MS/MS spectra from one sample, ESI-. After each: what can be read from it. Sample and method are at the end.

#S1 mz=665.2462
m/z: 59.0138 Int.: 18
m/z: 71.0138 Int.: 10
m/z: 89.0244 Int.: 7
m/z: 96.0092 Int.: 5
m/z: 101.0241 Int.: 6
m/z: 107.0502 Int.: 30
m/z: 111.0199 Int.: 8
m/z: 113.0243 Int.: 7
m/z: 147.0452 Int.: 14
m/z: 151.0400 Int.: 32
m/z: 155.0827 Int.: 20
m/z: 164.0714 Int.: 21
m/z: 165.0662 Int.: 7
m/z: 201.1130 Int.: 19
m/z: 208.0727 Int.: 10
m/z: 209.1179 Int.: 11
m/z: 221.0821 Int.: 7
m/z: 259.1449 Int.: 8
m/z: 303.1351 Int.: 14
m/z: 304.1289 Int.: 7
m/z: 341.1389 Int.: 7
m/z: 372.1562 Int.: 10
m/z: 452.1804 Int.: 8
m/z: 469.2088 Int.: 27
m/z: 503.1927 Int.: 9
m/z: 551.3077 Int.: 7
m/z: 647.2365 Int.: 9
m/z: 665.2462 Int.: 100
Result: Losses from the precursor: H2O to 647.2365, C6H10O5 to 503.1927, C12H20O10 to 341.1389. By mass alone: 155.0827 C7H11N2O2-, 113.0243 C5H5O3-, 111.0199 C4H3N2O2-, 107.0502 C7H7O-, 101.0241 C4H5O3-, 96.0092 C4H2NO2-, 89.0244 C3H5O3-, 71.0138 C3H3O2-, 59.0138 C2H3O2-. Candidate ion formulas, none certain: C33H37N4O11- 0.40. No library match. Collision energy 27.5.

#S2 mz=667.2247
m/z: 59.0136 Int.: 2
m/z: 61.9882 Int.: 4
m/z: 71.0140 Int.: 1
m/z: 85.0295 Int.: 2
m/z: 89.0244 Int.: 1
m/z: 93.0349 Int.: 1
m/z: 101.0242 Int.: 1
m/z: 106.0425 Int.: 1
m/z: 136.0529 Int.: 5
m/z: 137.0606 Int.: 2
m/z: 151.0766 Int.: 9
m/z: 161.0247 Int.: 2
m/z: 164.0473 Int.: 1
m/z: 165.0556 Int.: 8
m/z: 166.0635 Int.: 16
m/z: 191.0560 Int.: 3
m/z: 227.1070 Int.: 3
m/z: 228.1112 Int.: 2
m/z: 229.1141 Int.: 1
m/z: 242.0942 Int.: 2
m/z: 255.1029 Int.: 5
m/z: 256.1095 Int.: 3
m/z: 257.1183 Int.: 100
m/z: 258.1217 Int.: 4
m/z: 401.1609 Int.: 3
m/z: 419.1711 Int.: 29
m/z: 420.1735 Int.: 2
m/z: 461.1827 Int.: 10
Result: C31H39O16-; most likely C31H40O16 as [M-H]-. No structure assigned. Class: Stilbenes. Confidence 0.75. Collision energy 27.5.
Annotated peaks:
  151.0766 = C9H11O2-
  165.0556 = C9H9O3-
  166.0635 = C9H10O3-•
  255.1029 = C16H15O3-
  257.1183 = C16H17O3-
  419.1711 = C22H27O8-
  461.1827 = C24H29O9-

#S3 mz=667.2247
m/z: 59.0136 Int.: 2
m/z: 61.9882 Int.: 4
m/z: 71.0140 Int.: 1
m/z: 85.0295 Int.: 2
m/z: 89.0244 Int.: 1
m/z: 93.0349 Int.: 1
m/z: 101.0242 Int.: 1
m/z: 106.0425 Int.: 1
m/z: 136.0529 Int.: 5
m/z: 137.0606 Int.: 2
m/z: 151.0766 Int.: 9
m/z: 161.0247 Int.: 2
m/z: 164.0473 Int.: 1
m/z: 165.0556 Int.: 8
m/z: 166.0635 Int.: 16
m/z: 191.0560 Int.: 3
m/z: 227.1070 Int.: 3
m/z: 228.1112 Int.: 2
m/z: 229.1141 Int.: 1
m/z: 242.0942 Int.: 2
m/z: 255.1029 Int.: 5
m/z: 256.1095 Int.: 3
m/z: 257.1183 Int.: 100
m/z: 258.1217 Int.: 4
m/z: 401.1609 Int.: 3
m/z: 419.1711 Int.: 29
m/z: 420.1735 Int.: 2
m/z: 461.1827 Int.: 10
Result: C31H39O16-; most likely C31H40O16 as [M-H]-. No structure assigned. Confidence 0.75. Collision energy 27.5.
Annotated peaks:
  151.0766 = C9H11O2-
  165.0556 = C9H9O3-
  166.0635 = C9H10O3-•
  255.1029 = C16H15O3-
  257.1183 = C16H17O3-
  419.1711 = C22H27O8-
  461.1827 = C24H29O9-

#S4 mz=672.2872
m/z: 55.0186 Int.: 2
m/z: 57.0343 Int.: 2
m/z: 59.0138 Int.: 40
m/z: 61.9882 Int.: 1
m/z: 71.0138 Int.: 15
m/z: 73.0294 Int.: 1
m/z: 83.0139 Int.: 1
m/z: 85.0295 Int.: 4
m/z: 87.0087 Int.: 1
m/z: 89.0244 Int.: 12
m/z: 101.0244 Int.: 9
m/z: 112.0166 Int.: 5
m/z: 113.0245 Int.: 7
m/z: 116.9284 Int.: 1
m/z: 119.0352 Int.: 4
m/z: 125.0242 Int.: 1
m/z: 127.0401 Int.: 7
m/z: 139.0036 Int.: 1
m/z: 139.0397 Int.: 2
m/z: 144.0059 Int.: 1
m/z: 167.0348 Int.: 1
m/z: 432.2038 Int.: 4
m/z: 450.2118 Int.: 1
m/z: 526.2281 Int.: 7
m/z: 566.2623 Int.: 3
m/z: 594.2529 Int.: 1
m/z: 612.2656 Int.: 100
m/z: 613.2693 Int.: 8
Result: Tentative composition C31H46NO15-. Confidence 0.79. Collision energy 27.5.
Annotated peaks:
  59.0138 = C2H3O2-
  71.0138 = C3H3O2-
  89.0244 = C3H5O3-
  101.0244 = C4H5O3-
  113.0245 = C5H5O3-
  119.0352 = C4H7O4-
  127.0401 = C6H7O3-
  432.2038 = C23H30NO7-
  526.2281 = C25H36NO11-
  612.2656 = C29H42NO13- (C2H4O2 lost)

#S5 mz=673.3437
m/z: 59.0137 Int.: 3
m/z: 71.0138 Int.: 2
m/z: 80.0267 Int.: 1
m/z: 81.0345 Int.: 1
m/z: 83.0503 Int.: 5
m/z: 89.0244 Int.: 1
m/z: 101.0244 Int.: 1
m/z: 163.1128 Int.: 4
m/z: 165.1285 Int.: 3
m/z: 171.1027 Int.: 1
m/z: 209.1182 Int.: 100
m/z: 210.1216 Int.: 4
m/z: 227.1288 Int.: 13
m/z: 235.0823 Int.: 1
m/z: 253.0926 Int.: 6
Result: Tentative composition C33H53O14-. Confidence 0.75. Collision energy 27.5.
Annotated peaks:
  83.0503 = C5H7O-
  209.1182 = C12H17O3-
  227.1288 = C12H19O4-
  253.0926 = C9H17O8-

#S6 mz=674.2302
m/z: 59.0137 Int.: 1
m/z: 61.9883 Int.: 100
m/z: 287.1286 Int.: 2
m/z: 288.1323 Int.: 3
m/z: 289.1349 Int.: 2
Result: Tentative composition C36H38Cl2N5O4-. Confidence 0.52. Collision energy 27.5.

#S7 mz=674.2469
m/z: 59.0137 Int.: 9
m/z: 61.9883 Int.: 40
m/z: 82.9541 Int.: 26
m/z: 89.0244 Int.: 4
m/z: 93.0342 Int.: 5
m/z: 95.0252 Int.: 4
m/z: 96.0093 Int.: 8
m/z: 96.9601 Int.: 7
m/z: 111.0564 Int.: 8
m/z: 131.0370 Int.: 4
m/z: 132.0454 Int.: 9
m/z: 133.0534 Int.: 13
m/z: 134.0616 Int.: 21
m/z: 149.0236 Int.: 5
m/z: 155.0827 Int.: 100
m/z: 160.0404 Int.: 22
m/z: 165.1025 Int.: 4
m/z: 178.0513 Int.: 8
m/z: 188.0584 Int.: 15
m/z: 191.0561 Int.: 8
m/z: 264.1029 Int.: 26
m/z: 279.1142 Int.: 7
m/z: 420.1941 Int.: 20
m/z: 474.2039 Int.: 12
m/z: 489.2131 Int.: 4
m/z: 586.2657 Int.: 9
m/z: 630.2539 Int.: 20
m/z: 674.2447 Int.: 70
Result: By mass alone: 155.0827 C7H11N2O2-, 111.0564 C5H7N2O-, 96.0093 C4H2NO2-, 59.0137 C2H3O2-. Candidate ion formulas, none certain: C34H36N5O10- 0.10. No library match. Collision energy 27.5.

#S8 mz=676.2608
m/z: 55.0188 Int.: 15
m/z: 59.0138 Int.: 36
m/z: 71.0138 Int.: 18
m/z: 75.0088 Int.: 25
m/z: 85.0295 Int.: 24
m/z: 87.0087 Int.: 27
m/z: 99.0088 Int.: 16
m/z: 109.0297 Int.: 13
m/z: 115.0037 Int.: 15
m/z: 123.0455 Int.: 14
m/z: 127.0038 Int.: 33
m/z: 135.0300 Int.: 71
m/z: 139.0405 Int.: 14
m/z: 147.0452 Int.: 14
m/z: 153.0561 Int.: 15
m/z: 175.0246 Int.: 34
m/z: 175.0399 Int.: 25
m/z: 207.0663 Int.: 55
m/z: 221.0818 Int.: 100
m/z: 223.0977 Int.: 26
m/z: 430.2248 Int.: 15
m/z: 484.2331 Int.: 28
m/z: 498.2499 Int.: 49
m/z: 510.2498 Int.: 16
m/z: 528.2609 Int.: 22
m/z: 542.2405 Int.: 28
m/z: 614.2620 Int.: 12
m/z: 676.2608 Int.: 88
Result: Tentative composition C33H42NO14-. Confidence 0.79. Collision energy 27.5.
Annotated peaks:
  55.0188 = C3H3O-
  59.0138 = C2H3O2-
  71.0138 = C3H3O2-
  75.0088 = C2H3O3-
  85.0295 = C4H5O2-
  87.0087 = C3H3O3-
  99.0088 = C4H3O3-
  109.0297 = C6H5O2-
  115.0037 = C4H3O4-
  123.0455 = C7H7O2-
  127.0038 = C5H3O4-
  135.0300 = C4H7O5-
  139.0405 = C7H7O3-
  147.0452 = C9H7O2-
  153.0561 = C8H9O3-
  175.0246 = C6H7O6-
  175.0399 = C10H7O3-
  207.0663 = C11H11O4-
  221.0818 = C12H13O4-
  223.0977 = C12H15O4-
  430.2248 = C24H32NO6-
  484.2331 = C27H34NO7-
  498.2499 = C28H36NO7-
  510.2498 = C29H36NO7-
  528.2609 = C29H38NO8-
  542.2405 = C29H36NO9-
  614.2620 = C32H40NO11- (CH2O3 lost)
  676.2608 = C33H42NO14- precursor

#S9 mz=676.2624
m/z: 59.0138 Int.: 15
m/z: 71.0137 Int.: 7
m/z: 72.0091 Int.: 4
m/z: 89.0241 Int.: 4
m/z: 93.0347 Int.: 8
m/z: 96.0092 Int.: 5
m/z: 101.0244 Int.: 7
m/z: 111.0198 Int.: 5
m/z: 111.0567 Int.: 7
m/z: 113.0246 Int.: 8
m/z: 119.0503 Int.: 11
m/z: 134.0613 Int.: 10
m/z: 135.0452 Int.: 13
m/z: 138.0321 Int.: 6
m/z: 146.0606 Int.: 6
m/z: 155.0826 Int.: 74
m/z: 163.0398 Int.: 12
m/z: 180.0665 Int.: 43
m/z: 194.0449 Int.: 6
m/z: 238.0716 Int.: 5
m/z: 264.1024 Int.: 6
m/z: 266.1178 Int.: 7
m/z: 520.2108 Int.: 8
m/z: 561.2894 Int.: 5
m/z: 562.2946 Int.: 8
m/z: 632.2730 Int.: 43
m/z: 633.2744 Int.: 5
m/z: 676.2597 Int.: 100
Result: Losses from the precursor: CO2 to 632.2730. By mass alone: 155.0826 C7H11N2O2-, 113.0246 C5H5O3-, 111.0567 C5H7N2O-, 111.0198 C4H3N2O2-, 101.0244 C4H5O3-, 96.0092 C4H2NO2-, 93.0347 C6H5O-, 89.0241 C3H5O3-, 72.0091 C2H2NO2-, 71.0137 C3H3O2-, 59.0138 C2H3O2-. Candidate ion formulas, none certain: C34H38N5O10- 0.15. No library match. Collision energy 27.5.

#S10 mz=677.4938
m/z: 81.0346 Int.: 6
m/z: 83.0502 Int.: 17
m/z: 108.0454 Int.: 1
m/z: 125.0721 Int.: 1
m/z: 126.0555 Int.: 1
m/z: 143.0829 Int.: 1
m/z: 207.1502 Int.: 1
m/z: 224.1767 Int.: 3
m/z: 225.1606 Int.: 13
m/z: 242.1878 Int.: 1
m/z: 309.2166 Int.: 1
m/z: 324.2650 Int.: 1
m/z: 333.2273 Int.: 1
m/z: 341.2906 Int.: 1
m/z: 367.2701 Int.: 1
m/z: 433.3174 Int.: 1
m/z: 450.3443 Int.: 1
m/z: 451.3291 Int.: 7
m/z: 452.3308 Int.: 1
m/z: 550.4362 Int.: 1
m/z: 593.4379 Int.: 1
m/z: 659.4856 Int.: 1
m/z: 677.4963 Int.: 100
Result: Tentative composition C36H65N6O6-. Confidence 0.81. Collision energy 27.5.
Annotated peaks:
  81.0346 = C5H5O-
  83.0502 = C5H7O-
  125.0721 = C6H9N2O-
  143.0829 = C6H11N2O2-
  207.1502 = C12H19N2O-
  224.1767 = C12H22N3O-
  225.1606 = C12H21N2O2-
  242.1878 = C12H24N3O2-
  433.3174 = C24H41N4O3-
  450.3443 = C24H44N5O3-
  451.3291 = C24H43N4O4-
  593.4379 = C31H57N6O5- (C5H8O lost)
  659.4856 = C36H63N6O5- (H2O lost)
  677.4963 = C36H65N6O6- precursor

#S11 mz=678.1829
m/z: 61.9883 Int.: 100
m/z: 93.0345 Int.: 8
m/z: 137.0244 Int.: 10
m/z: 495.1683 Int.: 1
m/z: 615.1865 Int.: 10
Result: Candidate ion formulas, none certain: C34H32NO14- 0.69. Assuming C34H32NO14-: assigned ions: 137.0244 C7H5O3-, 93.0345 C6H5O-. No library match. Collision energy 27.5.

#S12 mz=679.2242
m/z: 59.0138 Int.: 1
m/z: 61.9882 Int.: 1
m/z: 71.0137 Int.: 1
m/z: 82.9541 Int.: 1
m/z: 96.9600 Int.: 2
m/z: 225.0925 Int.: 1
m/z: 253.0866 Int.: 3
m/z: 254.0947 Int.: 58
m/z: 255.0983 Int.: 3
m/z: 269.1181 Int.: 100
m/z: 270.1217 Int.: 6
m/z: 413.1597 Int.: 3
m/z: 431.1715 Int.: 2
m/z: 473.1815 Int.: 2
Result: Tentative composition C32H39O16-. Confidence 0.81. Collision energy 27.5.
Annotated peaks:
  254.0947 = C16H14O3-•
  269.1181 = C17H17O3-

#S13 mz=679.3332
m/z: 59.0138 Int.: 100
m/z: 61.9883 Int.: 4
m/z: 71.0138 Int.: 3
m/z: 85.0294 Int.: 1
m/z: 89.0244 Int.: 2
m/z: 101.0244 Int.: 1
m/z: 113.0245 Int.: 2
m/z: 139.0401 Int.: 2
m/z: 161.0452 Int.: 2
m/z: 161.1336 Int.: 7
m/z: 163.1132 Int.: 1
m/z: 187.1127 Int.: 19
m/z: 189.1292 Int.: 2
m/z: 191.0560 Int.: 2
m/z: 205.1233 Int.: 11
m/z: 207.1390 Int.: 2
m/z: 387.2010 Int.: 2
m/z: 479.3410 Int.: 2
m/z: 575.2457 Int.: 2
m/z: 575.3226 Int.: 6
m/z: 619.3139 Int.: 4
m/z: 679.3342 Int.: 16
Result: C35H51O13-; most likely C35H52O13 as [M-H]-. No structure assigned. Confidence 0.86. Collision energy 27.5.
Annotated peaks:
  59.0138 = C2H3O2-
  161.1336 = C12H17-
  187.1127 = C13H15O-
  205.1233 = C13H17O2-
  575.3226 = C32H47O9-
  679.3342 = C35H51O13- precursor

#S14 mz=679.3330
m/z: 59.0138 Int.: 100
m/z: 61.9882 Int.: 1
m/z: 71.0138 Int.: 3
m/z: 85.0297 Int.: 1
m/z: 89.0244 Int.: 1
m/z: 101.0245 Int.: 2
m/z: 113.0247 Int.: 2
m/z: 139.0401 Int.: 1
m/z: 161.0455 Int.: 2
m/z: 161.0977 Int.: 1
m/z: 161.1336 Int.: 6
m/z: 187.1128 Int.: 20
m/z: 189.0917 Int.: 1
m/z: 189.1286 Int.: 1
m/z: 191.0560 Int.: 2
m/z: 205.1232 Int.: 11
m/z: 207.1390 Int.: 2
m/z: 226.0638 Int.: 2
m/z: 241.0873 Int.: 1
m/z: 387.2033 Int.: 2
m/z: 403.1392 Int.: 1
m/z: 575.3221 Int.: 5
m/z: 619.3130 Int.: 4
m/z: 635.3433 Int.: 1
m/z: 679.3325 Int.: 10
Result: C35H51O13-; most likely C35H52O13 as [M-H]-. No structure assigned. Confidence 0.86. Collision energy 27.5.
Annotated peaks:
  59.0138 = C2H3O2-
  161.1336 = C12H17-
  187.1128 = C13H15O-
  205.1232 = C13H17O2-
  575.3221 = C32H47O9-
  679.3325 = C35H51O13- precursor

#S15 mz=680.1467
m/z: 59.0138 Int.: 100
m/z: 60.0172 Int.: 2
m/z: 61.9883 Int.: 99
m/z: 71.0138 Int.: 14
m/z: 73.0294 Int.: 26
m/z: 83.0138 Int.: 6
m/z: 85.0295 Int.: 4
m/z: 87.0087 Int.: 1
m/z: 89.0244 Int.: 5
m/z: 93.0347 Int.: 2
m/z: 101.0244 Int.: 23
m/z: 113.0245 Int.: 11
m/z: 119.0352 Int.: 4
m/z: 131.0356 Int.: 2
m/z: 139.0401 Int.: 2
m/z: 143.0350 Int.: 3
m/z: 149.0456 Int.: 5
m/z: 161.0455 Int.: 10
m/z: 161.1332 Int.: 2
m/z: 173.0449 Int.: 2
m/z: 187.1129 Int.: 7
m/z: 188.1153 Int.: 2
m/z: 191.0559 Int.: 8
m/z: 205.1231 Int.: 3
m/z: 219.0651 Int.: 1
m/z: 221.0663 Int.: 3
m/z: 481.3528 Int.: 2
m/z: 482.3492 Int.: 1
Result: Candidate ion formulas, none certain: C29H30NO18- 0.84. Assuming C29H30NO18-: peaks explained: 191.0559 C7H11O6-, 187.1129 C13H15O-, 161.0455 C6H9O5-, 149.0456 C5H9O5-, 113.0245 C5H5O3-, 101.0244 C4H5O3-, 89.0244 C3H5O3-, 85.0295 C4H5O2-, 83.0138 C4H3O2-, 73.0294 C3H5O2-, 71.0138 C3H3O2-, 59.0138 C2H3O2-. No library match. Collision energy 27.5.

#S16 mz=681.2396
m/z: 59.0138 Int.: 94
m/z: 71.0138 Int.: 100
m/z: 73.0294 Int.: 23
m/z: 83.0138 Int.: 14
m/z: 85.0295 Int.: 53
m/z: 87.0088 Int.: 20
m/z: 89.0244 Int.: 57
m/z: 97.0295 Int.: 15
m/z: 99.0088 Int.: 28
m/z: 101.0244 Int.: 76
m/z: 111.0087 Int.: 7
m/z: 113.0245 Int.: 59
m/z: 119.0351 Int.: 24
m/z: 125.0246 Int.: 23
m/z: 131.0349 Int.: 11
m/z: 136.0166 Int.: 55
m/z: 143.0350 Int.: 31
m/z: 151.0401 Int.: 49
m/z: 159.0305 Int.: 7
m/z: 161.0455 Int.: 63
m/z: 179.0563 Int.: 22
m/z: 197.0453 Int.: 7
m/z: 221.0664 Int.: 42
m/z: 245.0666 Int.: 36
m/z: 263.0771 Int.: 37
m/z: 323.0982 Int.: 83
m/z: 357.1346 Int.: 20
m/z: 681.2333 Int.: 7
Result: Tentatively COc1cc(C2OCC3C(c4ccc(OC5OC(COC6OC(CO)C(O)C(O)C6O)C(O)C(O)C5O)c(OC)c4)OCC23)ccc1O or a related isomer (C32H42O16, [M-H]-). Confidence 0.51. Collision energy 27.5.
Annotated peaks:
  59.0138 = C2H3O2-
  71.0138 = C3H3O2-
  73.0294 = C3H5O2-
  83.0138 = C4H3O2-
  85.0295 = C4H5O2-
  87.0088 = C3H3O3-
  89.0244 = C3H5O3-
  97.0295 = C5H5O2-
  99.0088 = C4H3O3-
  101.0244 = C4H5O3-
  111.0087 = C5H3O3-
  113.0245 = C5H5O3-
  119.0351 = C4H7O4-
  125.0246 = C6H5O3-
  131.0349 = C5H7O4-
  136.0166 = C7H4O3-•
  143.0350 = C6H7O4-
  151.0401 = C8H7O3-
  159.0305 = C6H7O5-
  161.0455 = C6H9O5-
  179.0563 = C6H11O6-
  197.0453 = C9H9O5-
  221.0664 = C8H13O7-
  245.0666 = C10H13O7-
  263.0771 = C10H15O8-
  323.0982 = C12H19O10-
  357.1346 = C20H21O6-
  681.2333 = C32H41O16- precursor
Possible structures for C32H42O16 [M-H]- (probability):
  COc1cc(C2OCC3C(c4ccc(OC5OC(COC6OC(CO)C(O)C(O)C6O)C(O)C(O)C5O)c(OC)c4)OCC23)ccc1O: 10%
  something else: 90%

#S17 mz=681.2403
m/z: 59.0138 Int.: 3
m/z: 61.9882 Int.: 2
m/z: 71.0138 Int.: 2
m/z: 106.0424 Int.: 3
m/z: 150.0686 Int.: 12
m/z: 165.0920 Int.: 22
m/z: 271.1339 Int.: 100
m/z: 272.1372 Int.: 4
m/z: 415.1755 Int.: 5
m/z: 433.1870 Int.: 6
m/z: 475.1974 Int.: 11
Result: C32H41O16-; most likely C32H42O16 as [M-H]-. No structure assigned. Confidence 0.86. Collision energy 27.5.
Annotated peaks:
  150.0686 = C9H10O2-•
  165.0920 = C10H13O2-
  271.1339 = C17H19O3-
  415.1755 = C23H27O7-
  433.1870 = C23H29O8-
  475.1974 = C25H31O9-

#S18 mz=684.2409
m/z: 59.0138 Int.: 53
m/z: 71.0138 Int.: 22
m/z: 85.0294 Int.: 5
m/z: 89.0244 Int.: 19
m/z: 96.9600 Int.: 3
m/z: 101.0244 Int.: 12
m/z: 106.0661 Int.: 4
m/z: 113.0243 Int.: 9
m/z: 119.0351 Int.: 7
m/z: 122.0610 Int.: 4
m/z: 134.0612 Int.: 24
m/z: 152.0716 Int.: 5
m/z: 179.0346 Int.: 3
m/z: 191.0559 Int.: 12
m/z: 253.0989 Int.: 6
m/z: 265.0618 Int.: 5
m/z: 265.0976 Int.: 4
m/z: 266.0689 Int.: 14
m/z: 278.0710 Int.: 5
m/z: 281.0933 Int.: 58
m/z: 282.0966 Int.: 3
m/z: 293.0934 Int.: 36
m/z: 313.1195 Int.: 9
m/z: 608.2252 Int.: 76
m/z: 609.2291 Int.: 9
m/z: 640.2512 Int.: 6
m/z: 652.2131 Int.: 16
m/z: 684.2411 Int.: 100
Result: Losses from the precursor: CH4O to 652.2131. By mass alone: 152.0716 C8H10NO2-, 119.0351 C4H7O4-, 113.0243 C5H5O3-, 106.0661 C7H8N-, 101.0244 C4H5O3-, 89.0244 C3H5O3-, 85.0294 C4H5O2-, 71.0138 C3H3O2-, 59.0138 C2H3O2-. Candidate ion formulas, none certain: C33H38N3O13- 0.19. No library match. Collision energy 27.5.

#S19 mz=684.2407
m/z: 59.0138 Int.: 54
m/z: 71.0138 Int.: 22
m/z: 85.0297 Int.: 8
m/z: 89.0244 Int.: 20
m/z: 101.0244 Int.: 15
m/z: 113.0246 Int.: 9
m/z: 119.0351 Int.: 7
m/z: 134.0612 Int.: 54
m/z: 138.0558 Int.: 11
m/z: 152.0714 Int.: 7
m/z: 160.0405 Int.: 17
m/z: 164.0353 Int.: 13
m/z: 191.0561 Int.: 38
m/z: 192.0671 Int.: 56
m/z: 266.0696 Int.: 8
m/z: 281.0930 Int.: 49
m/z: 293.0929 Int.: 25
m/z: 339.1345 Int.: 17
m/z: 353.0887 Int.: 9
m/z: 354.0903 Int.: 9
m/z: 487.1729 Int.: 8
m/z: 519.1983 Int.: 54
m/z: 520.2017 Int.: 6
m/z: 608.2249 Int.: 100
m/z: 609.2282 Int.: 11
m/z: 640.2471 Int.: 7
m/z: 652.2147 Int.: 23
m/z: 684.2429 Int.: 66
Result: Losses from the precursor: CH4O to 652.2147. By mass alone: 152.0714 C8H10NO2-, 138.0558 C7H8NO2-, 119.0351 C4H7O4-, 113.0246 C5H5O3-, 101.0244 C4H5O3-, 89.0244 C3H5O3-, 85.0297 C4H5O2-, 71.0138 C3H3O2-, 59.0138 C2H3O2-. Candidate ion formulas, none certain: C33H38N3O13- 0.17. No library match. Collision energy 27.5.

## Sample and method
Study organism: Stemona japonica
MS platform: Q Exactive
Dataset: Reference metabolome of Stemona japonica, several tissues, redundant spectra removed
